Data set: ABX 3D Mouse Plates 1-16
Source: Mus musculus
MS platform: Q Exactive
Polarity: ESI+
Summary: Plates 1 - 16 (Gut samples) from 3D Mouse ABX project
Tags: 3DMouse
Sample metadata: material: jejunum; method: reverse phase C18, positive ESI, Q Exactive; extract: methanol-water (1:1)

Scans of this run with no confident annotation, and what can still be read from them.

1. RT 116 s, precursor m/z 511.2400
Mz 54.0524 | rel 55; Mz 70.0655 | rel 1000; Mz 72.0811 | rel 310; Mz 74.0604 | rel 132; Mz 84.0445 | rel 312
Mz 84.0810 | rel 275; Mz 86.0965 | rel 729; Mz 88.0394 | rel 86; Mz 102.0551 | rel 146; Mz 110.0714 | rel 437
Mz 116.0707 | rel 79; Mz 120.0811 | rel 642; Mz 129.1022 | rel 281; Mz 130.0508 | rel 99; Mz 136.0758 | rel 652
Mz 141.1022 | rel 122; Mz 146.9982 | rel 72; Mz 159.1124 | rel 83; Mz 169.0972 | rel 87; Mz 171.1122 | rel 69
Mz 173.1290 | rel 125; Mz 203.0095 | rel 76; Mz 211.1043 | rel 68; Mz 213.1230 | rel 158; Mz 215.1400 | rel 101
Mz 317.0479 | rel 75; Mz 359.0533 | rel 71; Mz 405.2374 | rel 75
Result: C23H35N4O9+; most likely C23H34N4O9 as [M+H]+. No structure assigned. (p = 0.72)

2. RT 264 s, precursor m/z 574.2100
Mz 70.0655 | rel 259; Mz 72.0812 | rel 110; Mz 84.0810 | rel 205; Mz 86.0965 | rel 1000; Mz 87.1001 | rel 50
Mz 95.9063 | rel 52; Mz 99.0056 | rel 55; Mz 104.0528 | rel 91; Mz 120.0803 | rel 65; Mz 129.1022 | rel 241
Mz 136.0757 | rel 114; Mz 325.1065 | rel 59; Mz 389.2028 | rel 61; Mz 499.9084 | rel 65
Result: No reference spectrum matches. No confident formula. Small ions: 129.1022 C6H13N2O+, 86.0965 C5H12N+, 70.0655 C4H8N+.

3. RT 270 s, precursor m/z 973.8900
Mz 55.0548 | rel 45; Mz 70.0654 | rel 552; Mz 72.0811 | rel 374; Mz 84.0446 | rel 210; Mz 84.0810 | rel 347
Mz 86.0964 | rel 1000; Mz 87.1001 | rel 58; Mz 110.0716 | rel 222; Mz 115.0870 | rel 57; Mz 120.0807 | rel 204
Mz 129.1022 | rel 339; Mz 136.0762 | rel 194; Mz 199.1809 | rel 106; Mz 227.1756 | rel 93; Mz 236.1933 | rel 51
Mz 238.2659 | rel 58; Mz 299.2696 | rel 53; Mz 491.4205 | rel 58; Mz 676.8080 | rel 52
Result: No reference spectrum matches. No confident formula. Small ions: 86.0964 C5H12N+, 72.0811 C4H10N+, 70.0654 C4H8N+.

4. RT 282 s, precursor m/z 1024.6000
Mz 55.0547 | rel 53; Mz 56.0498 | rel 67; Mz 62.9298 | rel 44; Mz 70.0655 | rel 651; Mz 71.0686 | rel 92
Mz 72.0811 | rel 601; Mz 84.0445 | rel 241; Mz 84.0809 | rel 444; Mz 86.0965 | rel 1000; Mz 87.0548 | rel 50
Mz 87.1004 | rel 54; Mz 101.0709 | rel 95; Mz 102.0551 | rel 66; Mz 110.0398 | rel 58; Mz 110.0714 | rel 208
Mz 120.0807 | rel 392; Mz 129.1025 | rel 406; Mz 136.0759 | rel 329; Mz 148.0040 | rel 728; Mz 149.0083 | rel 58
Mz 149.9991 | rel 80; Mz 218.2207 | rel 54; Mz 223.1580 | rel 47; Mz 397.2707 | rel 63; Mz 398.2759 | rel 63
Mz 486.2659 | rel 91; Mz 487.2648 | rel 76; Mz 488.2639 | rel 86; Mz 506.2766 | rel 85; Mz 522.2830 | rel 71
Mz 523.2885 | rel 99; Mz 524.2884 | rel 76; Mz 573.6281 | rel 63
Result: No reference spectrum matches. No confident formula. Small ions: 86.0965 C5H12N+, 72.0811 C4H10N+, 70.0655 C4H8N+.

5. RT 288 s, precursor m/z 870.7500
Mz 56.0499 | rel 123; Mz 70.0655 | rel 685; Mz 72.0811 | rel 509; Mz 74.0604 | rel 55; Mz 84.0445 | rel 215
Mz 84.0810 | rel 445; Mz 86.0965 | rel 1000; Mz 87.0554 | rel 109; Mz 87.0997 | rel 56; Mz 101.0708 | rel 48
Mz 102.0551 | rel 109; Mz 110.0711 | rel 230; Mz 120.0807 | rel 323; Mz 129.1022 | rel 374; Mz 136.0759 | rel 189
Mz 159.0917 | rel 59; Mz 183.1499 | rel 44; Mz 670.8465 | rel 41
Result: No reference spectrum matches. No confident formula. Small ions: 86.0965 C5H12N+, 72.0811 C4H10N+, 70.0655 C4H8N+.

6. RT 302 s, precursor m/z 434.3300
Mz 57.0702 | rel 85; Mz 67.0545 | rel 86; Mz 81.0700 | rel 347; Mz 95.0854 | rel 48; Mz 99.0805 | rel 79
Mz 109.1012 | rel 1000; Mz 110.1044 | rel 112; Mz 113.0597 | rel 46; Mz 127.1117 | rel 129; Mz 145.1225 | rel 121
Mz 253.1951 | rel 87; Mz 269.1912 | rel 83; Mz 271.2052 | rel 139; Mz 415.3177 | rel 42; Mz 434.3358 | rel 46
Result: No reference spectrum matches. Formula candidates: C23H48NO4S+, score 0.14. Small ions: 127.1117 C8H15O+, 109.1012 C8H13+, 81.0700 C6H9+.

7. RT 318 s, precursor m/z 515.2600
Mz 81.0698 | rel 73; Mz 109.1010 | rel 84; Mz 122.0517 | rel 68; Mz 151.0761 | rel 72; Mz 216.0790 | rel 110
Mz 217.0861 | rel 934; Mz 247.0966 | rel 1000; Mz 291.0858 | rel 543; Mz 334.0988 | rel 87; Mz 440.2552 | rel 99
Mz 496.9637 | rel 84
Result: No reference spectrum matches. Formula candidates: C27H40NaO8+, score 0.13. Small ions: 109.1010 C8H13+, 81.0698 C6H9+.

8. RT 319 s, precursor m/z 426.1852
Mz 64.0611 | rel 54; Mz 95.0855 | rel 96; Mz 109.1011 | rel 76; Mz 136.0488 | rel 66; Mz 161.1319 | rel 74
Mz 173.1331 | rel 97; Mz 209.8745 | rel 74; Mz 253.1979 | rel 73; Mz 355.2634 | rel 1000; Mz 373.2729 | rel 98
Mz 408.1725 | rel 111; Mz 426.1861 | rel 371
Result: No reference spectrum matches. No confident formula. Small ions: 173.1331 C13H17+, 109.1011 C8H13+, 95.0855 C7H11+.

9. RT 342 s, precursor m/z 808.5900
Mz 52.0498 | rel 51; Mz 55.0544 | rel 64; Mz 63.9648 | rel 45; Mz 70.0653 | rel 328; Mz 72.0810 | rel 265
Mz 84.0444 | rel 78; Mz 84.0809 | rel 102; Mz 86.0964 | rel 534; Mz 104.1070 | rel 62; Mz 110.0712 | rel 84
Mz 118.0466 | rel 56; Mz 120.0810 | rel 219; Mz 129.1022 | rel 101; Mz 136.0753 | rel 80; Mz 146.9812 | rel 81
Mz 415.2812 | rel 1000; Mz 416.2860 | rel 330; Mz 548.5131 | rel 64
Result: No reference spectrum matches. No confident formula. Small ions: 86.0964 C5H12N+, 72.0810 C4H10N+, 70.0653 C4H8N+.
